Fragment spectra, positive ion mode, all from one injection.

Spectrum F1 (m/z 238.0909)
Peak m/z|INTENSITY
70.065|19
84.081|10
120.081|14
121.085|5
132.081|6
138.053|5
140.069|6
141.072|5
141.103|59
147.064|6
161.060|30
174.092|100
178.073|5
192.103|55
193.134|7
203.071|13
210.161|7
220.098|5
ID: Small ions: 132.081 C9H10N+, 120.081 C8H10N+, 84.081 C5H10N+, 70.065 C4H8N+. Commonly read as 70.065 (proline immonium), though other structures fit. Energy setting: 30.

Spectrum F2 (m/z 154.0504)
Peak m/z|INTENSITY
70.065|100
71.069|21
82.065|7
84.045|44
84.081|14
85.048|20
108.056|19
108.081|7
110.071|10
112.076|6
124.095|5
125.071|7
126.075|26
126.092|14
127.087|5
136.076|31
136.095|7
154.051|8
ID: Tentative composition C7H8NO3+. Energy setting: 40.

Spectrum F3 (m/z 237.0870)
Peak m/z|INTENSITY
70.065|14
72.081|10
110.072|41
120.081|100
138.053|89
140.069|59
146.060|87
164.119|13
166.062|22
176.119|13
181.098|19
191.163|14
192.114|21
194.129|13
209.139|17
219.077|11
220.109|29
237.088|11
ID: Likely formula C11H12N2O4 ([M+H]+, ion C11H13N2O4+). Energy setting: 30.

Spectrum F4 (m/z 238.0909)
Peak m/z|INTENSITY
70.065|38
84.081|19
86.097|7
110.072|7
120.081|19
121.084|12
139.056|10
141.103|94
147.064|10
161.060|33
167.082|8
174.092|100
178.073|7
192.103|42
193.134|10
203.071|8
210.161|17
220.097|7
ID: Small ions: 120.081 C8H10N+, 110.072 C5H8N3+, 86.097 C5H12N+, 84.081 C5H10N+, 70.065 C4H8N+. Commonly read as 120.081 (phenylalanine immonium), 84.081 (lysine or pipecolate immonium), 70.065 (proline immonium), though other structures fit. Energy setting: 30.

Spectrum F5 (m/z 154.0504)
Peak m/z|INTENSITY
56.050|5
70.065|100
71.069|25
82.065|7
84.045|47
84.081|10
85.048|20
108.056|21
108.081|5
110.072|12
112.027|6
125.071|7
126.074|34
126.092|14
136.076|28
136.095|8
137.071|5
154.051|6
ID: Tentative composition C7H8NO3+. Energy setting: 40.

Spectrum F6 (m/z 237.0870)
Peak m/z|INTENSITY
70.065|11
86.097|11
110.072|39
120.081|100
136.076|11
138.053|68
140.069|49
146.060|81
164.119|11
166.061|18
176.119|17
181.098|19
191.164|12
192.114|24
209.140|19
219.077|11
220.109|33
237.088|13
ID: Likely formula C11H12N2O4 ([M+H]+, ion C11H13N2O4+). Energy setting: 30.

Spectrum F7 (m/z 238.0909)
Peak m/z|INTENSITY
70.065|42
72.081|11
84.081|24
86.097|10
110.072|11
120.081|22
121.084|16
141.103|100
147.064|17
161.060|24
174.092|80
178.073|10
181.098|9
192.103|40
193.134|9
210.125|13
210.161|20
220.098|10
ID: Small ions: 120.081 C8H10N+, 110.072 C5H8N3+, 86.097 C5H12N+, 84.081 C5H10N+, 72.081 C4H10N+, 70.065 C4H8N+. Commonly read as 120.081 (phenylalanine immonium), 84.081 (lysine or pipecolate immonium), 70.065 (proline immonium), though other structures fit. Energy setting: 30.

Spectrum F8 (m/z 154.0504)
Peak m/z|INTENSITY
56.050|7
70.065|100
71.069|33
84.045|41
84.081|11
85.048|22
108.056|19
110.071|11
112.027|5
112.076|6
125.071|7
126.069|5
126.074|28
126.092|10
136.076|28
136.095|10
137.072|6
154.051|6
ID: Tentative composition C7H8NO3+. Energy setting: 40.

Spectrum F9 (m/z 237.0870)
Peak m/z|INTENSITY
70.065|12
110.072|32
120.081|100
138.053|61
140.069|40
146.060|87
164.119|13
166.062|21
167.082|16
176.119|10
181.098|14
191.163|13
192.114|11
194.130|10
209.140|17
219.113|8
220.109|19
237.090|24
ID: Likely formula C11H12N2O4 ([M+H]+, ion C11H13N2O4+). Energy setting: 30.

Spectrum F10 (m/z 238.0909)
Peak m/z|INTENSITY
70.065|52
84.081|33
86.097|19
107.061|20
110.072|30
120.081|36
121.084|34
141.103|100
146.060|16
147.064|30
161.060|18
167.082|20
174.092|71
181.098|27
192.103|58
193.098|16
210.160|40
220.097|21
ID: Tentative composition C11H13N2O4+. The selected precursor is its M+1 isotope peak. Energy setting: 30.

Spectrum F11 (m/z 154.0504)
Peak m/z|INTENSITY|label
56.050|10|C3H6N+ (loss of C4H2O3)
57.053|4|
70.065|100|C4H8N+ (loss of C3O3)
71.069|47|
82.066|4|C5H8N+ (loss of C2O3)
84.045|35|C4H6NO+ (loss of C3H2O2)
84.081|11|
85.048|12|
108.056|12|
110.072|6|
112.027|4|
112.076|5|
125.072|5|
126.074|23|
126.092|11|
136.076|22|
136.095|6|
154.051|8|C7H8NO3+ (precursor)
ID: Tentative composition C7H8NO3+. Estimated probability 0.74. Energy setting: 40.

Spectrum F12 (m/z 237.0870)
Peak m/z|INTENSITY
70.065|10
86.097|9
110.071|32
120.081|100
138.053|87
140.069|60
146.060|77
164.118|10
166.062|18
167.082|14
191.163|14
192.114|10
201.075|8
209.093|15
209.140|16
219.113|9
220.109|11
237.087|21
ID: Likely formula C11H12N2O4 ([M+H]+, ion C11H13N2O4+). Energy setting: 30.

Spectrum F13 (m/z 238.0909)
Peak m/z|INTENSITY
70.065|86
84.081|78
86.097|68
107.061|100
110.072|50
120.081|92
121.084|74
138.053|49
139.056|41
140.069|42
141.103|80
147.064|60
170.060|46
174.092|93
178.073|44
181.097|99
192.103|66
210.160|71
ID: Tentative composition C11H13N2O4+. The selected precursor is its M+1 isotope peak. Energy setting: 30.

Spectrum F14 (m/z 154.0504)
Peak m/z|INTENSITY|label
56.050|13|C3H6N+ (loss of C4H2O3)
57.053|6|
70.065|100|C4H8N+ (loss of C3O3)
71.069|58|
82.066|3|
84.045|23|C4H6NO+ (loss of C3H2O2)
84.081|8|
85.048|8|
98.060|4|
108.056|8|
110.072|5|
112.076|3|
125.071|3|
126.074|14|
126.092|7|
136.076|15|
136.095|5|
154.051|5|C7H8NO3+ (precursor)
ID: Tentative composition C7H8NO3+. Estimated probability 0.74. Energy setting: 40.

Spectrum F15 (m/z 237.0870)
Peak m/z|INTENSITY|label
70.065|12|C4H8N+ (loss of C7H5NO4)
72.081|8|
110.072|27|
120.081|100|C8H10N+ (loss of C3H3NO4)
138.053|92|
140.069|67|
146.061|78|C9H8NO+ (loss of C2H5NO3)
164.118|7|
166.062|13|
167.082|15|C8H11N2O2+ (loss of C3H2O2)
191.082|9|C10H11N2O2+ (loss of CH2O2)
191.163|11|
194.130|9|
201.075|7|
209.093|16|C10H13N2O3+ (loss of CO)
209.141|10|
219.114|10|
237.090|22|C11H13N2O4+ (precursor)
ID: [M+H]+ of C11H12N2O4; best candidate, uncertain: Formylkynurenine, NC(CC(=O)c1ccccc1NC=O)C(=O)O. A better scan would help confirm this. Estimated probability 0.69. Energy setting: 30.
Chance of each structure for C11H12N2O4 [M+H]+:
- 0.69 Formylkynurenine, NC(CC(=O)c1ccccc1NC=O)C(=O)O
- 0.10 4-(2-aminophenyl)-2-formamido-4-oxobutanoic acid, Nc1ccccc1C(=O)CC(NC=O)C(=O)O
- 0.21 none of these

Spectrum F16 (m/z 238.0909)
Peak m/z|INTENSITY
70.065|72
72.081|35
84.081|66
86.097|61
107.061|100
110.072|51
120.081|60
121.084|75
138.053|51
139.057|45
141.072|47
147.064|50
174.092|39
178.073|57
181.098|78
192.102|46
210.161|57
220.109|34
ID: Small ions: 120.081 C8H10N+, 110.072 C5H8N3+, 86.097 C5H12N+, 84.081 C5H10N+, 72.081 C4H10N+, 70.065 C4H8N+. Commonly read as 120.081 (phenylalanine immonium), 110.072 (histidine immonium), 86.097 (leucine or isoleucine immonium), though other structures fit. Energy setting: 30.

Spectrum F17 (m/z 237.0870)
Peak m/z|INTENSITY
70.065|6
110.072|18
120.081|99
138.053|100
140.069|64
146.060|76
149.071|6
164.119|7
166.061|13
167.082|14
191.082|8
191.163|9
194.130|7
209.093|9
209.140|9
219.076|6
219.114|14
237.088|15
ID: The ion is C11H13N2O4+. A better scan would help confirm this. Energy setting: 30.

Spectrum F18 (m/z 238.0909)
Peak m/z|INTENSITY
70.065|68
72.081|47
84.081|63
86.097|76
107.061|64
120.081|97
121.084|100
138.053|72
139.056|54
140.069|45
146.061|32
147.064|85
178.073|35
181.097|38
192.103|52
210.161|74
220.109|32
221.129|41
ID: Tentative composition C11H13N2O4+. The selected precursor is its M+1 isotope peak. Energy setting: 30.

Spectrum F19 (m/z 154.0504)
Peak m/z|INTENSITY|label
56.050|14|C3H6N+ (loss of C4H2O3)
57.053|8|
70.065|100|C4H8N+ (loss of C3O3)
71.069|68|
84.045|12|C4H6NO+ (loss of C3H2O2)
84.081|7|
85.048|4|
98.060|2|
108.056|4|
112.027|2|
112.076|3|
125.071|2|
126.074|6|
126.092|5|
136.076|10|
136.095|5|
137.072|2|
154.051|4|C7H8NO3+ (precursor)
ID: Tentative composition C7H8NO3+. Estimated probability 0.74. Energy setting: 40.

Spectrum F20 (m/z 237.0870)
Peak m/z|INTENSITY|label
70.065|5|C4H8N+ (loss of C7H5NO4)
110.072|15|
120.081|100|C8H10N+ (loss of C3H3NO4)
136.076|5|C8H10NO+ (loss of C3H3NO3)
138.053|86|
140.069|54|
146.060|71|C9H8NO+ (loss of C2H5NO3)
149.071|5|C8H9N2O+ (loss of C3H4O3)
164.119|5|
166.061|9|
167.082|14|C8H11N2O2+ (loss of C3H2O2)
191.082|11|C10H11N2O2+ (loss of CH2O2)
191.163|6|
209.093|5|C10H13N2O3+ (loss of CO)
209.139|6|
219.076|6|C11H11N2O3+ (loss of H2O)
219.113|12|
237.089|12|C11H13N2O4+ (precursor)
ID: Tentative composition C11H13N2O4+. Estimated probability 0.62. Energy setting: 30.

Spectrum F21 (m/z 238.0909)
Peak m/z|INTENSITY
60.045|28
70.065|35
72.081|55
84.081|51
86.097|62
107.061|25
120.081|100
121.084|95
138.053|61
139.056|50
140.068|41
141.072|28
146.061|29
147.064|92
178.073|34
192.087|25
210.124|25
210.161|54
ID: Tentative composition C11H13N2O4+. The selected precursor is its M+1 isotope peak. Energy setting: 30.

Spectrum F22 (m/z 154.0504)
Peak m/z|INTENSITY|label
56.050|16|C3H6N+ (loss of C4H2O3)
57.053|8|
70.065|100|C4H8N+ (loss of C3O3)
71.069|69|
81.070|2|
84.045|15|C4H6NO+ (loss of C3H2O2)
84.081|7|
85.048|5|
98.060|2|
108.056|8|
110.072|4|
112.076|3|
126.055|2|
126.074|6|
126.092|7|
136.076|13|
136.095|4|
154.051|4|C7H8NO3+ (precursor)
ID: Tentative composition C7H8NO3+. Estimated probability 0.74. Energy setting: 40.

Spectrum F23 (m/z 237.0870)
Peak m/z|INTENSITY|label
94.065|7|C6H8N+ (loss of C5H5NO4)
110.072|12|
120.081|100|C8H10N+ (loss of C3H3NO4)
136.076|19|C8H10NO+ (loss of C3H3NO3)
138.053|66|
140.069|45|
146.060|63|C9H8NO+ (loss of C2H5NO3)
149.071|5|C8H9N2O+ (loss of C3H4O3)
150.055|5|C8H8NO2+ (*C(=O)c1ccccc1NC=O)
166.062|6|
167.082|12|C8H11N2O2+ (loss of C3H2O2)
174.055|15|C10H8NO2+ (loss of CH5NO2)
191.082|7|C10H11N2O2+ (loss of CH2O2)
192.066|12|C10H10NO3+ (loss of CH3NO)
202.051|5|C11H8NO3+ (loss of H2O + NH3)
209.140|6|
219.113|12|
237.090|7|C11H13N2O4+ (precursor)
ID: Likely Formylkynurenine, NC(CC(=O)c1ccccc1NC=O)C(=O)O (C11H12N2O4, [M+H]+). Estimated probability 0.74. Energy setting: 30.
Chance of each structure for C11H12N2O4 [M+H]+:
- 0.74 Formylkynurenine, NC(CC(=O)c1ccccc1NC=O)C(=O)O
- 0.11 4-(2-aminophenyl)-2-formamido-4-oxobutanoic acid, Nc1ccccc1C(=O)CC(NC=O)C(=O)O
- 0.15 none of these

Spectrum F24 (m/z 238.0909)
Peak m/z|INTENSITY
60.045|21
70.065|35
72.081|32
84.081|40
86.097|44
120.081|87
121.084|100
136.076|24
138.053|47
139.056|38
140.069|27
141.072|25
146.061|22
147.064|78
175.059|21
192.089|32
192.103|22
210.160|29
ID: The ion is C11H13N2O4+. The selected precursor is its M+1 isotope peak. Energy setting: 30.

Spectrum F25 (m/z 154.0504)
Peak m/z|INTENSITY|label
56.050|15|C3H6N+ (loss of C4H2O3)
57.053|8|
70.065|100|C4H8N+ (loss of C3O3)
71.069|59|
84.045|14|C4H6NO+ (loss of C3H2O2)
84.081|9|
85.048|3|
98.060|3|
108.056|17|
108.081|4|
110.072|8|
112.076|4|
126.055|3|
126.074|5|
126.092|8|
136.076|14|
136.095|5|
154.051|6|C7H8NO3+ (precursor)
ID: Tentative composition C7H8NO3+. Estimated probability 0.74. Energy setting: 40.

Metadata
Source: Bacteroides uniformis
Acquired on: Thermo Orbitrap Exploris 480
Sample metadata: medium: tryptic soy broth; strain: strain D8; material: culture supernatant; condition: Control; chromatography: Reversed phase; CORTECS UPLC T3 (50 x 2.1mm, 1.6um)
Title: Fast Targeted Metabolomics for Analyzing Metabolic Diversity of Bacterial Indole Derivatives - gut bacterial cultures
